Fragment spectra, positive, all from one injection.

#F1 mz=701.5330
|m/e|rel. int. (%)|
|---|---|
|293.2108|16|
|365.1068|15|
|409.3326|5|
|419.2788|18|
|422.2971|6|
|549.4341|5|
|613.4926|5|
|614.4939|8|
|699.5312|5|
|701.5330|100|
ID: Best ion formula, uncertain: C41H74NaO7+. This scan alone may not settle the call. Elutes at 697 s.

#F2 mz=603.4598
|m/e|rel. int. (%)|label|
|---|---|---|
|99.0797|5|C6H11O+|
|127.1103|9|C8H15O+|
|265.2521|4|C18H33O+|
|299.2209|17|C17H31O4+|
|321.2022|9|C17H30NaO4+|
|365.1056|4||
|437.3614|8|C27H49O4+|
|459.3417|6|C27H48NaO4+|
|465.3948|13||
|466.4034|4||
|487.3681|5||
|601.4863|5||
|603.4586|100|C35H64NaO6+ (precursor)|
ID: Best ion formula, uncertain: C35H64NaO6+. Elutes at 703 s.

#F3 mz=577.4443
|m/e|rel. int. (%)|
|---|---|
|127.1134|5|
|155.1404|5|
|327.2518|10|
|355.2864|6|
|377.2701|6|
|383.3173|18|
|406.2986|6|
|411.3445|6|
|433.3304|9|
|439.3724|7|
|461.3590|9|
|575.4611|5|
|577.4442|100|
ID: The ion is C33H62NaO6+. This scan alone may not settle the call. Elutes at 698 s.

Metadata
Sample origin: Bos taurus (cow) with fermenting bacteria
Acquired on: maXis
Material: milk with yogurt culture
Brand: homemade (Horizon milk + Oikos yogurt)
Method: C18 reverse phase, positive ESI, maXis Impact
Extract: ethanol-water (19:1)
Title: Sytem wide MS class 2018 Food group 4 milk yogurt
Keywords: yogurt, milk, food, GFOP
